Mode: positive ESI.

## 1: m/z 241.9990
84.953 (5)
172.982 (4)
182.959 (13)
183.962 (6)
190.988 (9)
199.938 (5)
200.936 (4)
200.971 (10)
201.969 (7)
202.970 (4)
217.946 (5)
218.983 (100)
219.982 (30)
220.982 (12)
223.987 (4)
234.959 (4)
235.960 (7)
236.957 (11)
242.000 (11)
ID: Likely inorganic or metal-containing ion. It comes off at 13 s.

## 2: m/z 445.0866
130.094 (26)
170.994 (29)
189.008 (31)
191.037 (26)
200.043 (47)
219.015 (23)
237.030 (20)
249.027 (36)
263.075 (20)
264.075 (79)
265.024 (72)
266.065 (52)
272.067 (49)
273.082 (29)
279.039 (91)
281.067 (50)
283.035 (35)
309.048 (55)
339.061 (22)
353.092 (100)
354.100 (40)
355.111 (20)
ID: Likely metal adduct ion. This scan alone may not settle the call. It comes off at 15 s.

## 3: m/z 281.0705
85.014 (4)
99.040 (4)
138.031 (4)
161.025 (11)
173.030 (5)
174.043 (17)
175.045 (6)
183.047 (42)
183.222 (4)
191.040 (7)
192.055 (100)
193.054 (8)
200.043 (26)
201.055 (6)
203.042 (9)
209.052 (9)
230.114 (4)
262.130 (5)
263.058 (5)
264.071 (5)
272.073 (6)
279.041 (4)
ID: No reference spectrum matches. Candidate ion formulas, none certain: C11H13N4O3S+ (74% of fragment height). It comes off at 16 s.

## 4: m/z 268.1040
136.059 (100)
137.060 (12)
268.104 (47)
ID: Likely Adenosine, Nc1ncnc2c1ncn2C1OC(CO)C(O)C1O (C10H13N5O4, [M+H]+). Likely class: Purine nucleosides. It comes off at 23 s.
Chance of each structure for C10H13N5O4 [M+H]+: 0.90 Adenosine, Nc1ncnc2c1ncn2C1OC(CO)C(O)C1O; 0.10 other

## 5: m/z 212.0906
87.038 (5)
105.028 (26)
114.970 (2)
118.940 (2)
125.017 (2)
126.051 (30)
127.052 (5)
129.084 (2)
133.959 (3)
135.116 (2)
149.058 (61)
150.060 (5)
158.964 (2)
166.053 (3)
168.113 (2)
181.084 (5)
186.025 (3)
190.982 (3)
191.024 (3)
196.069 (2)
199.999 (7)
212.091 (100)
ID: Likely formula C10H10O4 ([M+NH4]+, ion C10H14NO4+). It comes off at 33 s.

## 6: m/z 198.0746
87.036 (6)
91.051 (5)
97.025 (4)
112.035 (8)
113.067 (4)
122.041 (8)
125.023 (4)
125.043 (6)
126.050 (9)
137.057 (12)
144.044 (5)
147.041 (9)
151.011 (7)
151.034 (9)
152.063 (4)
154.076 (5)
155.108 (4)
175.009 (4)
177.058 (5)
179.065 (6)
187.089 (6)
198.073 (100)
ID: Best ion formula, uncertain: C9H12NO4+. This scan alone may not settle the call. It comes off at 25 s.

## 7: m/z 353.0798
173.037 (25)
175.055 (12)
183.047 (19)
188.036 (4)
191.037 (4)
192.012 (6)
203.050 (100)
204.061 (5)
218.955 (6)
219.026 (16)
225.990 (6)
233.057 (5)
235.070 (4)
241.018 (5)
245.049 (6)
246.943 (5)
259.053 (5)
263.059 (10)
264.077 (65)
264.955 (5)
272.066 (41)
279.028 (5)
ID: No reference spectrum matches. Candidate ion formulas, none certain: C15H17N2O6S+ (90% of fragment height). It comes off at 14 s.

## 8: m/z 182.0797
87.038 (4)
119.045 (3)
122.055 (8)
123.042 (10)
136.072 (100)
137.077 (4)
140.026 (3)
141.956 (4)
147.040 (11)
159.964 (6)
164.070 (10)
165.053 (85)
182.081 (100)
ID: Composition C9H12NO3+; not identified further. This scan alone may not settle the call. It comes off at 22 s.

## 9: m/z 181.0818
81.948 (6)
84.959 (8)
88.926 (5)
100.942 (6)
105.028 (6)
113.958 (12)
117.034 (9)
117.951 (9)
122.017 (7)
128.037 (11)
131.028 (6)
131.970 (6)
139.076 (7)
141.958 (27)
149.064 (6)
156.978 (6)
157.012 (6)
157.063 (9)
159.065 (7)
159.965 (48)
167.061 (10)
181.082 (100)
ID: Best ion formula, uncertain: C8H14NaO3+. This ion alone may not settle the call. It comes off at 67 s.

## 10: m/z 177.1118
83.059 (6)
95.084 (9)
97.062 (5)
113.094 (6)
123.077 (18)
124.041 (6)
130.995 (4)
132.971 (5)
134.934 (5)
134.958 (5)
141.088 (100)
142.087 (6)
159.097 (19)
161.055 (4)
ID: Best ion formula, uncertain: C8H17O4+. It comes off at 69 s.

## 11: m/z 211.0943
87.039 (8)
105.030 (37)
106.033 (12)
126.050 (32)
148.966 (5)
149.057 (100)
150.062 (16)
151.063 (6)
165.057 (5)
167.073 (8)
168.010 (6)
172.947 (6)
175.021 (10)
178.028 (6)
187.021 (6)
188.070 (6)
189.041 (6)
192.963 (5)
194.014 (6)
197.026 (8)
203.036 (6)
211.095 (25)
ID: Composition C11H15O4+; not identified further. This scan alone may not settle the call. Much of the strong signal is not assigned to this ion. It comes off at 29 s.

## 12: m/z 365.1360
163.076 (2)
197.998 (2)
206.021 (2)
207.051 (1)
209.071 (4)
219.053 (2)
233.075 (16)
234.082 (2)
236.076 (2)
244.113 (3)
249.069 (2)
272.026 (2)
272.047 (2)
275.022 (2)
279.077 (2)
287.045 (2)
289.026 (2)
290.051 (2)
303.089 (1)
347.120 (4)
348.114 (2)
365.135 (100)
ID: Composition C20H22NaO5+; not identified further. This ion alone may not settle the call. It comes off at 61 s.

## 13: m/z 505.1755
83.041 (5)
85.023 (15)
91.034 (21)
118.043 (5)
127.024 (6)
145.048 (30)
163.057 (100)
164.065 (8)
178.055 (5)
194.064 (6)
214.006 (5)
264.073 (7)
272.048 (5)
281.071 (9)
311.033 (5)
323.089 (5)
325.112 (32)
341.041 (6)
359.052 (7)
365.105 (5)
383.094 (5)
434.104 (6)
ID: Likely formula C18H32O16 ([M+H]+, ion C18H33O16+). Much of the strong signal is not assigned to this ion. It comes off at 18 s.

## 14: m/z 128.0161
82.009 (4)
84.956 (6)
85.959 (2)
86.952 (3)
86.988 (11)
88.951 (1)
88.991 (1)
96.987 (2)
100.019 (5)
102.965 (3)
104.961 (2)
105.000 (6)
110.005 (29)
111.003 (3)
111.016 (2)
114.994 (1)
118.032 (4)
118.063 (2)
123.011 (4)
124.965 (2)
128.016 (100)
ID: Composition C5H6NOS+; not identified further. It comes off at 12 s.

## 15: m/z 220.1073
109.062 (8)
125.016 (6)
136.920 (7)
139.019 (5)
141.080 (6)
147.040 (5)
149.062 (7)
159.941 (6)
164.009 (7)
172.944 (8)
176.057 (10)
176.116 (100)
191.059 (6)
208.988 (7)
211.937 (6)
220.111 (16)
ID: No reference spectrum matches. Candidate ion formulas, none certain: C11H14N3O2+ (35% of fragment height). Precursor loses CO2 to 176.116. It comes off at 40 s.

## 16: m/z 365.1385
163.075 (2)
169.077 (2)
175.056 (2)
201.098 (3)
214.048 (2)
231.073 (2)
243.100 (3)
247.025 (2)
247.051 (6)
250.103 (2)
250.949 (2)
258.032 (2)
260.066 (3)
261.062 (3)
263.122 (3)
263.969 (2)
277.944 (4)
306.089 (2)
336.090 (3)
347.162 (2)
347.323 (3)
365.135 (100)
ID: Best ion formula, uncertain: C20H22NaO5+. This ion alone may not settle the call. It comes off at 34 s.

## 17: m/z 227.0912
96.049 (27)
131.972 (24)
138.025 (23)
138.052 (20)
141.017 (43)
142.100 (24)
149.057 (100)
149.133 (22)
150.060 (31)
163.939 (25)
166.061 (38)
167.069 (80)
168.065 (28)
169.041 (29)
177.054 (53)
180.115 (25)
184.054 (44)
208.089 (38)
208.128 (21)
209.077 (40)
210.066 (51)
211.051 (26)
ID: Best ion formula, uncertain: C11H15O5+. Much of the strong signal is not assigned to this ion. It comes off at 28 s.

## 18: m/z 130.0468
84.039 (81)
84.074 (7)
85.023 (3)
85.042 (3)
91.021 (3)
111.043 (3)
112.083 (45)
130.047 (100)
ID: Composition C3H9NNaO3+; not identified further. This scan alone may not settle the call. It comes off at 20 s.

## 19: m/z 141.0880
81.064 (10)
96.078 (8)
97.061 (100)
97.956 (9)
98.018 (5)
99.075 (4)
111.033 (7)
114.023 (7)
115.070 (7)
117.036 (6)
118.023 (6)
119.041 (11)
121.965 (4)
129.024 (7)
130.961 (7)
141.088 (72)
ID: Tentatively 2-Butoxyethanol, CCCCOCCO (C6H14O2, [M+Na]+). It comes off at 65 s.
Chance of each structure for C6H14O2 [M+Na]+: 0.59 2-Butoxyethanol, CCCCOCCO; 0.41 other
Fragment ions: 97.061 C4H10NaO+ (loss of C2H4O); 141.088 C6H14NaO2+ precursor

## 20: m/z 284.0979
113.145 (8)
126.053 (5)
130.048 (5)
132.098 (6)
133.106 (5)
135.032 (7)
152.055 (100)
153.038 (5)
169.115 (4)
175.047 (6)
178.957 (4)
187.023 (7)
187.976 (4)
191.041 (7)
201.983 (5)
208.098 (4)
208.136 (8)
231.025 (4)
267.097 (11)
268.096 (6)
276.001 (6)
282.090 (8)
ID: Likely formula C10H13N5O5 ([M+H]+, ion C10H14N5O5+). It comes off at 25 s.
Fragment ions: 152.055 C5H6N5O+ (loss of C5H8O4); 191.041 C4H7N4O5+ (loss of C6H7N)

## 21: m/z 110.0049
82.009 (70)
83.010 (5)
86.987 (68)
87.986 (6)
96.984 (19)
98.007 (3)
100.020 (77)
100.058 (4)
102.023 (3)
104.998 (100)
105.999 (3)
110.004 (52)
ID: Best ion formula, uncertain: C5H4NS+. This ion alone may not settle the call. Much of the strong signal is not assigned to this ion. It comes off at 13 s.

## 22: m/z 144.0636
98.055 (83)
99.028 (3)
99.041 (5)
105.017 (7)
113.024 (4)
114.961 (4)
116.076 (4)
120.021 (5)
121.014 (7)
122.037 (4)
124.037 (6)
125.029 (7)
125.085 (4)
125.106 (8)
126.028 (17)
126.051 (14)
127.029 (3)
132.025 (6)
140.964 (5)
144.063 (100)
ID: Composition C4H11NNaO3+; not identified further. This scan alone may not settle the call. It comes off at 32 s.

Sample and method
Sample origin: Homo sapiens
MS platform: maXis
Run details: material: skin; clinical group: healthy
Data set: DrugMetabolism
